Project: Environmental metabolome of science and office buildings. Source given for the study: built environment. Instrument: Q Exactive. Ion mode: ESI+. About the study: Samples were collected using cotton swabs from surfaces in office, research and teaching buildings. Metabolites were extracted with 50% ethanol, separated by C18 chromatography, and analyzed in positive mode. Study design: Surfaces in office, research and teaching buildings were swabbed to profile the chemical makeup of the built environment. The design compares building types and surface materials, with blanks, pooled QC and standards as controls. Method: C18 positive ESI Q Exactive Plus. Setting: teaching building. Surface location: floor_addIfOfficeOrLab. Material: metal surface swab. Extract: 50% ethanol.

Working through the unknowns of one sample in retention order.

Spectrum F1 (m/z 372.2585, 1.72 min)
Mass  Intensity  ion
73.028  263  C3H5O2+
87.044  77  C4H7O2+
89.060  1000  C4H9O2+
103.039  158  C4H7O3+
133.086  827  C6H13O3+
147.065  37
177.112  258  C8H17O4+ (C8H21NO4 lost)
203.108  33
221.138  31
239.149  36
283.174  42
327.201  926  C14H31O8+ (C2H7N lost)
328.203  87
372.259  82  C16H38NO8+ precursor
What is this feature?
C16H38NO8+; most likely C16H34O8 as [M+NH4]+. No structure assigned.
Chance of each structure for C16H34O8 [M+NH4]+: CCOCCOCCOCCOCCOCCOCCOCCO (0.30); CCC(O)COCCOCCOCCOCCOCCOCCO (0.05); something else (0.65)

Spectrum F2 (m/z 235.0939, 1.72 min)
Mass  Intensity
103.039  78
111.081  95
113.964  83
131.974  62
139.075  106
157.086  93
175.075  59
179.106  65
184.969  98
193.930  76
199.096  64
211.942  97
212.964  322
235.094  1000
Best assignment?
Tentative composition C11H16NaO4+.

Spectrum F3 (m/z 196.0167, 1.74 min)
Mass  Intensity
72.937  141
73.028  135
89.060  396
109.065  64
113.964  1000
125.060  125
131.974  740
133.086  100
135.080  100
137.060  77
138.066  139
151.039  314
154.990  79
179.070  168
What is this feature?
Probably not a sample metabolite as such: iron adduct ion, FeC6H10N3O+.

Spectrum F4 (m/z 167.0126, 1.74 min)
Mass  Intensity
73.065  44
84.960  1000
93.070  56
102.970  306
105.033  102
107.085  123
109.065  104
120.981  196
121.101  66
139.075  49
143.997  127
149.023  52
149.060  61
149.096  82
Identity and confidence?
Likely inorganic or metal-containing ion.

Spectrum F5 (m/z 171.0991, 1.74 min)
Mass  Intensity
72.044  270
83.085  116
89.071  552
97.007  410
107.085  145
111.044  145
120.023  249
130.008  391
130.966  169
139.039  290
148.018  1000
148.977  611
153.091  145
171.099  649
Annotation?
Fragments with one fitting formula: 111.044 C6H7O2+. Formula: undetermined. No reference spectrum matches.

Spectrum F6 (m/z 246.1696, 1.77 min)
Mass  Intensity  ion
86.096  274
95.049  620  C6H7O+ (C6H17NO3 lost)
99.044  737  C5H7O2+ (C7H17NO2 lost)
109.065  267  C7H9O+ (C5H15NO3 lost)
124.087  424
151.112  283  C10H15O+ (C2H9NO3 lost)
153.091  742  C9H13O2+ (C3H11NO2 lost)
169.122  407  C10H17O2+ (C2H7NO2 lost)
183.101  316  C10H15O3+ (C2H9NO lost)
193.122  388  C12H17O2+ (2 H2O + NH3 lost)
204.928  1000
211.097  290
211.132  722  C12H19O3+ (H2O + NH3 lost)
223.056  266
Annotation?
Composition C12H24NO4+; not identified further.

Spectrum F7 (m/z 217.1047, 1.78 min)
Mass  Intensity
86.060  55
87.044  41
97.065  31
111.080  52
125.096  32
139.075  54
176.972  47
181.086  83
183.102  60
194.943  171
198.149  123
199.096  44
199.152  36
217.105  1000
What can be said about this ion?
Tentative composition C8H18NaO5+. This spectrum alone may not be enough to confirm it.

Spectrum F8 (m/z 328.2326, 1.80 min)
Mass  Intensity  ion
59.049  36
87.044  54  C4H7O2+
89.060  1000  C4H9O2+
90.063  45
103.039  309  C4H7O3+
103.075  50  C5H11O2+
107.070  38
133.086  620  C6H13O3+ (C8H21NO4 lost)
134.089  50
177.112  181  C8H17O4+ (C6H17NO3 lost)
265.128  111
283.175  587  C12H27O7+ (C2H7N lost)
284.177  43
328.235  53  C14H34NO7+ precursor
Annotation?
Tentatively CCOCCOCCOCCOCCOCCOCCO (C14H30O7, [M+NH4]+). Class: Organooxygen compounds.
Chance of each structure for C14H30O7 [M+NH4]+: CCOCCOCCOCCOCCOCCOCCO (0.60); something else (0.40)

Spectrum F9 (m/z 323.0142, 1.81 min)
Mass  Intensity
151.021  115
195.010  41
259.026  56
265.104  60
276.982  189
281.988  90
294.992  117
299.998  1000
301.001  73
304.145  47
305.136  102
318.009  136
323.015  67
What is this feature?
Probably not a sample metabolite as such: iron adduct ion, FeC12H15N2O3S+.

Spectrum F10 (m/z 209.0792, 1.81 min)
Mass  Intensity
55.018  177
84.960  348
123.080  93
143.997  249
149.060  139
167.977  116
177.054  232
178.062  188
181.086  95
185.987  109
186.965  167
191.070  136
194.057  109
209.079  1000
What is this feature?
Tentative composition C9H14NaO4+. This ion alone may not settle the call. Much of the strong signal is not assigned to this ion.

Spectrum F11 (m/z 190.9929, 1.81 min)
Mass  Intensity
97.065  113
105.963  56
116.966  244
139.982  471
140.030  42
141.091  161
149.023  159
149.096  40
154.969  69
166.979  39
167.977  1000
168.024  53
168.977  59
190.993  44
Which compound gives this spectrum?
Likely inorganic or metal-containing ion.

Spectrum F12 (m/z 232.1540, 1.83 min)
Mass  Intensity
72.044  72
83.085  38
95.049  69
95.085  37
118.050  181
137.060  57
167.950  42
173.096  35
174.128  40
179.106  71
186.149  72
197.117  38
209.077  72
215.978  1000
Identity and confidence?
Tentative composition C11H22NO4+. Much of the strong signal is not assigned to this ion.

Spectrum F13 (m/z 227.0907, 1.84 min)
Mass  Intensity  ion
99.044  153  C5H7O2+ (C6H8O3 lost)
100.112  650
109.101  349  C8H13+ (C3H2O5 lost)
123.080  181  C8H11O+ (C3H4O4 lost)
125.096  182  C8H13O+ (C3H2O4 lost)
151.112  149
163.940  166
167.070  1000  C9H11O3+ (C2H4O2 lost)
178.062  295  C10H10O3+•
181.086  190  C10H13O3+ (CH2O2 lost)
181.950  158
195.065  171  C10H11O4+ (CH4O lost)
209.080  389  C11H13O4+ (H2O lost)
227.091  445  C11H15O5+ precursor
Annotation?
C11H15O5+; most likely C11H14O5 as [M+H]+. No structure assigned.

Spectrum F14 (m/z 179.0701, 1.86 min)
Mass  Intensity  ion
55.018  186  C3H3O+ (C7H8O2 lost)
56.965  251
58.065  125
73.028  191  C3H5O2+ (C7H6O lost)
91.054  138  C7H7+ (C3H4O3 lost)
105.070  108  C8H9+ (C2H2O3 lost)
116.002  126
119.049  601  C8H7O+ (C2H4O2 lost)
133.065  144  C9H9O+ (CH2O2 lost)
133.101  122
147.044  1000  C9H7O2+ (CH4O lost)
155.975  156
161.059  327  C10H9O2+ (H2O lost)
179.071  544  C10H11O3+ precursor
Which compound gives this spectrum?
Likely Coniferyl aldehyde, COc1cc(C=CC=O)ccc1O or a close isomer (C10H10O3, [M+H]+). Class: Phenols.
Chance of each structure for C10H10O3 [M+H]+: Coniferyl aldehyde, COc1cc(C=CC=O)ccc1O (0.23); 3-(3-hydroxy-4-methoxyphenyl)prop-2-enal, COc1ccc(C=CC=O)cc1O (0.07); 3-(2-hydroxy-3-methoxyphenyl)prop-2-enal, COc1cccc(C=CC=O)c1O (0.04); something else (0.66)

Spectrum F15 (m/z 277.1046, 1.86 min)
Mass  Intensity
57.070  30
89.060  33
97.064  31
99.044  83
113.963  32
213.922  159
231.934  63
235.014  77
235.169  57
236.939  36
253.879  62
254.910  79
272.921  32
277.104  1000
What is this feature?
Tentative composition C13H18NaO5+. This scan alone may not settle the call.
